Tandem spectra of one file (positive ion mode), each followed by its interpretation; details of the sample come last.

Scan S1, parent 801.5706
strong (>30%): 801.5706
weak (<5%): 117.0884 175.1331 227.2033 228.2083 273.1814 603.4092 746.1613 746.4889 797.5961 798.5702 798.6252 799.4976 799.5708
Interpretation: Best ion formula, uncertain: C42H82NaO12+. This scan alone may not settle the call. It comes off at 8.7 min.

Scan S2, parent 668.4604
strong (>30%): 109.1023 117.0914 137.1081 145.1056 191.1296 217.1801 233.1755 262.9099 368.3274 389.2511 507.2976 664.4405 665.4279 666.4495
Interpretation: Low-mass fragments fit 117.0914 C6H13O2+. It comes off at 8.7 min.

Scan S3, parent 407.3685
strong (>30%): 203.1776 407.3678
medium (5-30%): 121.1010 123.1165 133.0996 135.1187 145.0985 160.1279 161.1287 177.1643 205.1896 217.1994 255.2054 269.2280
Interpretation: Ion formula C30H47+; adduct and structure open. This scan alone may not settle the call. It comes off at 8.8 min.

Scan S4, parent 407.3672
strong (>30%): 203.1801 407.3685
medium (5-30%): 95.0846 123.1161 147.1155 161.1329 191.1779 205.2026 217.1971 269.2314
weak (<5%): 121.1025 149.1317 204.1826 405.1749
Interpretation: Ion formula C30H47+; adduct and structure open. This scan alone may not settle the call. Confidence 0.92. It comes off at 8.8 min.
Candidates, with the chance of each: Betulin, C=C(C)C1CCC2(CO)CCC3(C)C(CCC4C5(C)CCC(O)C(C)(C)C5CCC43C)C12 as [M+H-2H2O]+ (8%) | 3-epi-glochidiol, C=C(C)C1CCC2(C)CCC3(C)C(CCC4C5(C)C(O)CC(O)C(C)(C)C5CCC43C)C12 as [M+H-2H2O]+ (6%) | C=CC12CCCC(=C)C1C1=CCC3C4(C)CCC(C)C(C)C4CCC3(C)C1(C)CC2 as [M+H]+ (4%) | none of these (82%)
Peak formulas, by exact mass: 123.1161: C9H15+ | 149.1317: C11H17+ | 161.1329: C12H17+ | 203.1801: C15H23+ | 407.3685: C30H47+ precursor

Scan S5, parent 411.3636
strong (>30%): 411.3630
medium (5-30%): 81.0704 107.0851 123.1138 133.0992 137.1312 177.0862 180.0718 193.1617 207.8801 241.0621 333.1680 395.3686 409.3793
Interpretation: Best ion formula, uncertain: C29H47O+. This scan alone may not settle the call. It comes off at 8.8 min.

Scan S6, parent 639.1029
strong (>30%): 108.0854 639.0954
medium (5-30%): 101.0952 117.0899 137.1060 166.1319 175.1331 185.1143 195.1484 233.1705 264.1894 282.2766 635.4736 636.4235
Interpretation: Unknown. It comes off at 8.9 min.

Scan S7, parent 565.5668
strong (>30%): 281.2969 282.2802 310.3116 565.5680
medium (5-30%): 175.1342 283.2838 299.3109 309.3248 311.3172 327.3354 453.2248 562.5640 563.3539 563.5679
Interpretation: Ion formula C36H73N2O2+; adduct and structure open. This scan alone may not settle the call. It comes off at 8.9 min.

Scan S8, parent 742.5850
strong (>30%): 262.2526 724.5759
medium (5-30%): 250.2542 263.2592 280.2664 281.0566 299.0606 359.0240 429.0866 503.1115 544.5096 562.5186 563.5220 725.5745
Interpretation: Ion formula C42H80NO9+; adduct and structure open. This scan alone may not settle the call. It comes off at 8.9 min.

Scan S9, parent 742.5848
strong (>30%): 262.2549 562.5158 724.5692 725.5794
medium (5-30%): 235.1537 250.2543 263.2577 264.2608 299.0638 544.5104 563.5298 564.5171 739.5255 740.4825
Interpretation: Best ion formula, uncertain: C42H80NO9+. This scan alone may not settle the call. It comes off at 8.9 min.

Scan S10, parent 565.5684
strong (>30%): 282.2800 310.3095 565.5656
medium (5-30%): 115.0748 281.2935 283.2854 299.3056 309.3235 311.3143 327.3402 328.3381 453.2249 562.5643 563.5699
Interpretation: Ion formula C36H73N2O2+; adduct and structure open. This scan alone may not settle the call. It comes off at 8.9 min.

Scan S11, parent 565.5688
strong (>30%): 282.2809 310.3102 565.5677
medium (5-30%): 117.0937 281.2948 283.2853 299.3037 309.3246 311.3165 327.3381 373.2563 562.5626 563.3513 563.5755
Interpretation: Best ion formula, uncertain: C36H73N2O2+. This scan alone may not settle the call. It comes off at 8.9 min.

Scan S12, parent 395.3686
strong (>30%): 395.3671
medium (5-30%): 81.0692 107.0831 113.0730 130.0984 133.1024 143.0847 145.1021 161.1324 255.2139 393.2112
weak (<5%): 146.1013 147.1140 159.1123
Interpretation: Best ion formula, uncertain: C29H47+. This scan alone may not settle the call. It comes off at 8.9 min.

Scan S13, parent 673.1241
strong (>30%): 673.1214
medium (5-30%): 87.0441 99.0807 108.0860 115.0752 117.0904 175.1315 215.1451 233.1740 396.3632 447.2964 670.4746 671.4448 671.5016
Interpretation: Low-mass fragments fit 115.0752 C6H11O2+, 99.0807 C6H11O+, 87.0441 C4H7O2+. It comes off at 9.0 min.

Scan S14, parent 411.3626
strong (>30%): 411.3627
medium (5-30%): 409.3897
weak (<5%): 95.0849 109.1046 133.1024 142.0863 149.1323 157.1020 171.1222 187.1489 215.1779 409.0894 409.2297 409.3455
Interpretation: Best ion formula, uncertain: C29H47O+. This scan alone may not settle the call. It comes off at 9.0 min.

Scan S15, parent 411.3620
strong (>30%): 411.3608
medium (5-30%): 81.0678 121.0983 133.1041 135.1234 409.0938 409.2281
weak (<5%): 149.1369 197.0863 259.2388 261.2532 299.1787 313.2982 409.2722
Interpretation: Best ion formula, uncertain: C29H47O+. This scan alone may not settle the call. It comes off at 9.0 min.

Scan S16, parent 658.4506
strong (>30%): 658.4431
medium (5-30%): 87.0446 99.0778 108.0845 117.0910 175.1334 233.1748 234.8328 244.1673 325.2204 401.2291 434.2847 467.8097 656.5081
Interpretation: Low-mass fragments fit 117.0910 C6H13O2+, 87.0446 C4H7O2+. It comes off at 9.0 min.

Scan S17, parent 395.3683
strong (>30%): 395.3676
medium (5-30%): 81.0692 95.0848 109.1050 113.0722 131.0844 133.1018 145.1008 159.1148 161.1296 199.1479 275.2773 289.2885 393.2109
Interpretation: Ion formula C29H47+; adduct and structure open. This scan alone may not settle the call. It comes off at 9.1 min.

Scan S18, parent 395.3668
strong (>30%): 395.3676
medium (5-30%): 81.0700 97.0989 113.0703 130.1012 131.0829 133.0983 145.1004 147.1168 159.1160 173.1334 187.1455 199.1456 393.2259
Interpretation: Ion formula C29H47+; adduct and structure open. This scan alone may not settle the call. It comes off at 9.1 min.

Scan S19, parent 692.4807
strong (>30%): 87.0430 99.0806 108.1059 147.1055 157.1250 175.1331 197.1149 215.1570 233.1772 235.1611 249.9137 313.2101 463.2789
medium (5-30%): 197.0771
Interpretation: Low-mass fragments fit 99.0806 C6H11O+. It comes off at 9.1 min.

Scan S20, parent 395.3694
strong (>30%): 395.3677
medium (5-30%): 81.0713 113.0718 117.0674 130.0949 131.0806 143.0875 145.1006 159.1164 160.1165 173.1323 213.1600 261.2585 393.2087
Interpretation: Low-mass fragments fit 173.1323 C13H17+. It comes off at 9.1 min.

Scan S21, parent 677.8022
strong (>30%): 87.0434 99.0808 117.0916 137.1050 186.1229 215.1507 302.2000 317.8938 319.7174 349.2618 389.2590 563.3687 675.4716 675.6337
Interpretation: Low-mass fragments fit 117.0916 C6H13O2+, 99.0808 C6H11O+. It comes off at 9.2 min.

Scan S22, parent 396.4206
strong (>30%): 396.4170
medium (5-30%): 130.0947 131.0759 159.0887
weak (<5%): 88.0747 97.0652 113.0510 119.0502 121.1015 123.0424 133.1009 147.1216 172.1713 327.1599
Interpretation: Low-mass fragments fit 121.1015 C9H13+, 97.0652 C6H9O+. It comes off at 9.2 min.

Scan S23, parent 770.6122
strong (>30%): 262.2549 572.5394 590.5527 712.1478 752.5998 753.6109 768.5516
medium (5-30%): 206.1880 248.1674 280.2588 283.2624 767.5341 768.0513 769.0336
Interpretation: Best ion formula, uncertain: C44H84NO9+. This scan alone may not settle the call. It comes off at 9.4 min.

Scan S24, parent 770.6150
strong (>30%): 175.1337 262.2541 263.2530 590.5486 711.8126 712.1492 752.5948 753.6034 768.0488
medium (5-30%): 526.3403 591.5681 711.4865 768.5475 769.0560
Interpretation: Likely formula C44H83NO9 ([M+H]+, ion C44H84NO9+). It comes off at 9.4 min.

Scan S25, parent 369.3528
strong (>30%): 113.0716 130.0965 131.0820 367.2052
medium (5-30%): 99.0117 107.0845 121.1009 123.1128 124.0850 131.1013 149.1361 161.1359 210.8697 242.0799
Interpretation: Ion formula C27H45+; adduct and structure open. This scan alone may not settle the call. Some main peaks are unassigned, so the spectrum may be mixed. It comes off at 9.5 min.

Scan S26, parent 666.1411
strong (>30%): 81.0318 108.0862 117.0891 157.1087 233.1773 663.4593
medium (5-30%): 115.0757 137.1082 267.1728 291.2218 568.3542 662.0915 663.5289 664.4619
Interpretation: Low-mass fragments fit 157.1087 C6H13N4O+, 115.0757 C6H11O2+. It comes off at 9.6 min.

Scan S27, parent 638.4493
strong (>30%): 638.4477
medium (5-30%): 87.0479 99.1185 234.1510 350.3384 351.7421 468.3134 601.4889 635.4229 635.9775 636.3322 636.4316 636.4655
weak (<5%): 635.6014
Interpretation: Unassigned. It comes off at 9.6 min.

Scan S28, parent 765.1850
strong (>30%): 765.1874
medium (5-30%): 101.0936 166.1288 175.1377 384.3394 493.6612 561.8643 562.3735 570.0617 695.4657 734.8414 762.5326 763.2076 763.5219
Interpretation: Best ion formula, uncertain: C32H38NaO20+. This scan alone may not settle the call. It comes off at 9.7 min.

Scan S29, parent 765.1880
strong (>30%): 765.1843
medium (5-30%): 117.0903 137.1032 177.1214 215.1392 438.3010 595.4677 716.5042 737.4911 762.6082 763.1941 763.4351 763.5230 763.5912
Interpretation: Best ion formula, uncertain: C32H38NaO20+. This scan alone may not settle the call. It comes off at 9.7 min.
